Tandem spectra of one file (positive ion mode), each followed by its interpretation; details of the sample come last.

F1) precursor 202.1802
# strong (over 25%)
202.1801 [C11H24NO2+ precursor] 142.1591 [C9H20N+ (C2H4O2 lost)] 90.0550 [C3H8NO2+]
Annotation: Ion C11H24NO2+, likely [M+H]+ of C11H23NO2; structure open. Likely class: Carboxylic acids and derivatives. Retention 5.3 min.

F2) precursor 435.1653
# strong (over 25%)
417.1486 399.1378 371.1487 [C21H23O6+ (CH2O2 + H2O lost)] 283.1332 [C18H19O3+] 389.1575 417.2065 399.1901 325.1440 [C20H21O4+] 135.0806 109.0650 [C7H9O+] 353.1402 353.1736 123.0804 343.1543 [C20H23O5+ (C2H4O4 lost)] 137.0598 [C8H9O2+] 175.0758 [C11H11O2+] 329.1389 [C19H21O5+] 173.0960 [C12H13O+] 177.0909 [C11H13O2+] 201.0910 [C13H13O2+] 149.0963 [C10H13O+] 147.0803 [C10H11O+] 119.0855 [C9H11+] 311.1646 [C20H23O3+] 203.1069 [C13H15O2+] 161.0959 [C11H13O+] 189.0908 [C12H13O2+] 269.1193
Annotation: Ion C22H27O9+, likely [M+H]+ of C22H26O9; structure open. Retention 5.4 min.

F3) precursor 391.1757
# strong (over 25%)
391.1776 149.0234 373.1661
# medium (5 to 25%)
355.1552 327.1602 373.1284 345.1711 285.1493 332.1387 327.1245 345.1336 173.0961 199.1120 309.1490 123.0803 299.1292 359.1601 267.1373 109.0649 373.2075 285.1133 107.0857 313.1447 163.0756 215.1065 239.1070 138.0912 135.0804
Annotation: Ranked ion formulas (unconfirmed): C22H23N4O3+ 0.13. Neutral losses: 2 H2O to 355.1552, CH2O2 to 345.1711, C2H6O to 345.1336, CH2O2 + H2O to 327.1602. Small ions: 138.0912 C8H12NO+, 109.0649 C7H9O+, 107.0857 C8H11+. Retention 5.4 min.

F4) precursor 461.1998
# strong (over 25%)
461.1979 [C19H34NaO11+ precursor]
# medium (5 to 25%)
99.0442 [C5H7O2+] 385.1844 [C17H30NaO8+ (C2H4O3 lost)] 97.0649 [C6H9O+] 443.1700 75.0444 [C3H7O2+] 157.0859 [C8H13O3+] 125.0597 [C7H9O2+] 397.1629 101.0599 [C5H9O2+] 443.1159
# weak (up to 5%)
109.0647 [C7H9O+] 229.1035 415.1768 311.0562 425.1552 157.1010 [C12H13+] 173.0959 [C12H13O+] 81.0699 [C6H9+] 355.1543 83.0495 [C5H7O+] 369.1708 119.0859 [C9H11+] 123.0807 107.0857 [C8H11+] 267.1376 237.1287 95.0492 [C6H7O+]
Annotation: Ion C19H34NaO11+, likely [M+Na]+ of C19H34O11; structure open. Another ion of the same compound would help confirm this. Retention 5.4 min.

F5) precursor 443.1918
# strong (over 25%)
237.1118 [C13H17O4+] 219.1015 [C13H15O3+] 191.1068 [C12H15O2+] 163.1119 [C11H15O+] 109.0649 [C7H9O+] 211.0954 173.0960 [C12H13O+] 127.0753 [C7H11O2+] 125.0597 [C7H9O2+] 149.0962 [C10H13O+] 177.0912 [C11H13O2+] 408.1775 [C21H28O8+•] 137.0964 [C9H13O+] 123.0804 111.0805 [C7H11O+] 83.0494 [C5H7O+] 145.1012 [C11H13+] 193.0856 [C11H13O3+]
# medium (5 to 25%)
209.1151 425.1649 151.0753 [C9H11O2+] 121.1014 93.0699 [C7H9+] 107.0857 [C8H11+] 147.0808 [C10H11O+] 189.0916 [C12H13O2+] 362.1677 153.0550 [C8H9O3+]
Annotation: Ion C21H31O10+, likely [M+H]+ of C21H30O10; structure open. Retention 5.4 min.

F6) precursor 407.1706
# strong (over 25%)
407.1692 [C21H27O8+ precursor] 389.1612 343.1544 [C20H23O5+ (CH2O2 + H2O lost)] 371.1493 [C21H23O6+ (2 H2O lost)] 361.1659 325.1435 [C20H21O4+ (CH6O4 lost)] 297.1487 [C19H21O3+] 301.1435 [C18H21O4+] 375.1538 283.1330 [C18H19O3+] 390.1564 315.1599 [C19H23O4+ (C2H4O4 lost)] 389.1985 347.1497 [C19H23O6+ (C2H4O2 lost)] 389.1198 227.1063 [C15H15O2+] 123.0803 255.1384 [C17H19O2+] 199.1122 [C14H15O+] 329.1392 [C19H21O5+ (C2H6O3 lost)] 241.1223 [C16H17O2+] 189.0910 [C12H13O2+] 173.0961 [C12H13O+]
# medium (5 to 25%)
163.0755 [C10H11O2+] 161.0962 [C11H13O+] 149.0960 [C10H13O+] 109.0648 [C7H9O+] 157.1012 [C12H13+]
Annotation: Ion C21H27O8+, likely [M+H]+ of C21H26O8; structure open. Retention 5.4 min.

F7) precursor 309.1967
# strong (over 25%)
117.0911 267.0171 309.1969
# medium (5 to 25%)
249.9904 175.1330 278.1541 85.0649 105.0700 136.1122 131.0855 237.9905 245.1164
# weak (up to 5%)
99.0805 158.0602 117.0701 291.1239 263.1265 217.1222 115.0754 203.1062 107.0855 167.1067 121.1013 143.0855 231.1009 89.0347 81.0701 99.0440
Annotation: Neutral losses: CH5N to 278.1541. Small ions: 136.1122 C9H14N+, 131.0855 C10H11+, 105.0700 C8H9+, 85.0649 C5H9O+. Retention 5.4 min.

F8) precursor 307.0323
# strong (over 25%)
265.0215 [C10H9N4OS2+ (C2H2O lost)] 247.9949 [C10H6N3OS2+ (C2H5NO lost)]
# medium (5 to 25%)
235.9949 [C9H6N3OS2+ (C3H5NO lost)] 307.0316 [C12H11N4O2S2+ precursor] 290.0926
# weak (up to 5%)
219.9999 289.1453
Annotation: Ion formula probably C12H11N4O2S2+. Retention 5.4 min.

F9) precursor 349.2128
# strong (over 25%)
281.1498 [C14H21N2O4+ (C5H8 lost)] 349.2128 [C19H29N2O4+ precursor] 147.0916 [C9H11N2+]
# medium (5 to 25%)
306.1212 291.0976 273.0874 307.1290 260.1157 245.0932 331.1564 247.1095
# weak (up to 5%)
303.1599 [C18H23O4+ (CH6N2 lost)] 285.1490 [C18H21O3+ (CH8N2O lost)] 289.1167 313.1441 331.1205 243.1380 303.1242 219.1172 109.0649 208.0605
Annotation: Ion formula C19H29N2O4+; adduct and structure open. A better scan would help confirm this. Retention 5.4 min.

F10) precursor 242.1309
# strong (over 25%)
168.0575 [C9H11ClN+ (C4H10O lost)] 186.0682 [C9H13ClNO+ (C4H8 lost)]
# medium (5 to 25%)
242.1317 [C13H21ClNO+ precursor] 186.0498
# weak (up to 5%)
151.0310
Annotation: Tentatively threo-Dihydrobupropion, CC(NC(C)(C)C)C(O)c1cccc(Cl)c1 (C13H20ClNO, [M+H]+). Retention 5.5 min.
Possible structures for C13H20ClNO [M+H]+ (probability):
0.69 threo-Dihydrobupropion, CC(NC(C)(C)C)C(O)c1cccc(Cl)c1
0.31 none of these

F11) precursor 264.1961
# strong (over 25%)
246.1854 [C16H24NO+ (H2O lost)] 264.1964 [C16H26NO2+ precursor] 215.1433 [C15H19O+ (CH7NO lost)] 121.0648 [C8H9O+] 246.1123 147.0805 [C10H11O+]
# medium (5 to 25%)
175.1078 218.1194 222.1125 204.1012 246.0780 173.0964 164.0698 [C9H10NO2+] 246.1500 159.0806 218.0800 232.0974 135.0802 247.1335 107.0855 [C8H11+] 246.0466 232.0720 190.0868 229.1230 91.0543 [C7H7+] 161.0966 [C11H13O+] 119.0859 [C9H11+] 177.0548
Annotation: Ion formula probably C16H26NO2+. The call may need more than this one scan. Retention 5.5 min.

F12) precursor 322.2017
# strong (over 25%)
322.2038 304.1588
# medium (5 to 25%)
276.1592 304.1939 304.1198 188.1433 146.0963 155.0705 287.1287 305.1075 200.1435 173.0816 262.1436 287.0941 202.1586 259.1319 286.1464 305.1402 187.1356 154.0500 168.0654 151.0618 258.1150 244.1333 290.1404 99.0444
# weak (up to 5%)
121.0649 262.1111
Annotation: Neutral losses: C2H6O to 276.1592. Small ions: 168.0654 C8H10NO3+, 155.0705 C8H11O3+, 154.0500 C7H8NO3+, 146.0963 C10H12N+, 121.0649 C8H9O+, 99.0444 C5H7O2+. Retention 5.5 min.

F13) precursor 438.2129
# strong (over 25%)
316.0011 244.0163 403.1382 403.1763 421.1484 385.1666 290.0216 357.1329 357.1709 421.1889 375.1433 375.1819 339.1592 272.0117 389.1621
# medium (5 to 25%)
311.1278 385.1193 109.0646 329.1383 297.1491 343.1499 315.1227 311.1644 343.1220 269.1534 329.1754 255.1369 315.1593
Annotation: Ion C22H32NO8+, likely [M+NH4]+ of C22H28O8; structure open. Retention 5.5 min.

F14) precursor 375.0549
# strong (over 25%)
313.0540 [C17H11ClFN2O+ (CH2O3 lost)] 357.1357
# medium (5 to 25%)
329.1395 357.1736 109.0450 [C7H6F+] 311.1283 375.0537 [C18H13ClFN2O4+ precursor] 311.1651 339.1240 241.1217 269.1182 283.1336 329.1767 339.1557 119.0855 109.0647 [C7H9O+] 269.1513 297.1135 227.1068 199.1115 315.1258 265.1222 135.0804 145.1015 121.0647 [C8H9O+] 81.0702 [C6H9+] 223.1125 297.1497
Annotation: Ion formula probably C18H13ClFN2O4+. Retention 5.5 min.

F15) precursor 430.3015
# strong (over 25%)
89.0598 [C4H9O2+] 133.0859 131.1067 [C7H15O2+]
# medium (5 to 25%)
87.0806 [C5H11O+] 177.1122 [C8H17O4+] 413.2742 [C19H41O9+ (NH3 lost)] 175.1330 [C9H19O3+]
# weak (up to 5%)
117.0911 [C6H13O2+] 207.0907 87.0442 [C4H7O2+] 395.1745 377.1594 349.1650
Annotation: Tentatively CCCOCCOCCOCCOCCOCCOCCOCCOCCO (C19H40O9, [M+NH4]+). Likely class: Organooxygen compounds. Retention 5.6 min.
Possible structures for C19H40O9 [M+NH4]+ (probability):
0.54 CCCOCCOCCOCCOCCOCCOCCOCCOCCO
0.07 CC(C)OCCOCCOCCOCCOCCOCCOCCOCCO
0.39 none of these

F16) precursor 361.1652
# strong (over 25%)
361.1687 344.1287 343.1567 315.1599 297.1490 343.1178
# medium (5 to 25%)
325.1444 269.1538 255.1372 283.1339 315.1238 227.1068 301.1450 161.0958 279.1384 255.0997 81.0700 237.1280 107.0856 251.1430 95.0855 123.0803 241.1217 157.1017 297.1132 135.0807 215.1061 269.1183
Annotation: Neutral losses: 2 H2O to 325.1444, CH2O2 to 315.1599, C2H6O to 315.1238, CH2O2 + H2O to 297.1490. Small ions: 107.0856 C8H11+, 95.0855 C7H11+, 81.0700 C6H9+. Retention 5.6 min.

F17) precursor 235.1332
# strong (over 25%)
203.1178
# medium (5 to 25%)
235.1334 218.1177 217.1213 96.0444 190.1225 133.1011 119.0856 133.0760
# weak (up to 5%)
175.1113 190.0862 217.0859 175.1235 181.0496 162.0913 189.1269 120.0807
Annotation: Ion formula C14H19O3+; adduct and structure open. A better scan would help confirm this. Much of the strong signal is not assigned to this ion. Retention 5.6 min.

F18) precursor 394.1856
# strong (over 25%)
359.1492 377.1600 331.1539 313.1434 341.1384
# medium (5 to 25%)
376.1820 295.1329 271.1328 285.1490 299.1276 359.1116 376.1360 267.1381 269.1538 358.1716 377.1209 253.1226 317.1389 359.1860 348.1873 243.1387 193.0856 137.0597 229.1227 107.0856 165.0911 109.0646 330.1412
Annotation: Ranked ion formulas (unconfirmed): C20H28NO7+ 0.71. If right, neutral C20H24O7, [M+NH4]+. Under C20H28NO7+: fragment formulas: 377.1600 C20H25O7+, 359.1492 C20H23O6+, 341.1384 C20H21O5+, 331.1539 C19H23O5+, 317.1389 C18H21O5+, 313.1434 C19H21O4+, 299.1276 C18H19O4+, 295.1329 C19H19O3+, 285.1490 C18H21O3+, 271.1328 C17H19O3+, 269.1538 C18H21O2+, 267.1381 C18H19O2+, 253.1226 C17H17O2+, 243.1387 C16H19O2+, 229.1227 C15H17O2+, 193.0856 C11H13O3+, 165.0911 C10H13O2+, 137.0597 C8H9O2+, 109.0646 C7H9O+, 107.0856 C8H11+. Neutral losses: H2O + NH3 to 359.1492. Retention 5.7 min.

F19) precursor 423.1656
# strong (over 25%)
405.1472 359.1491 [C20H23O6+ (CH2O2 + H2O lost)] 406.2003 377.1579 388.1872 405.2022 173.0963 [C12H13O+] 387.1362 341.1754 109.0648 [C7H9O+] 387.1877 123.0805 149.0959 [C10H13O+] 187.1118 [C13H15O+] 119.0855 [C9H11+] 299.1285 [C18H19O4+] 271.1328 [C17H19O3+] 177.0910 [C11H13O2+] 137.0599 [C8H9O2+] 229.1210 145.1010 [C11H13+] 255.1370 [C17H19O2+] 313.1436 [C19H21O4+] 341.1386 [C20H21O5+ (CH6O4 lost)] 135.0804 191.1072 [C12H15O2+] 189.0907 [C12H13O2+] 137.0961 [C9H13O+]
Annotation: Ion formula probably C21H27O9+. Retention 5.7 min.

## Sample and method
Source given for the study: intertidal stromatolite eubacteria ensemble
Instrument: Q Exactive
Site: S5
Material: pool water (dissolved organic matter)
Setting: stromatolite barrage pool
Method: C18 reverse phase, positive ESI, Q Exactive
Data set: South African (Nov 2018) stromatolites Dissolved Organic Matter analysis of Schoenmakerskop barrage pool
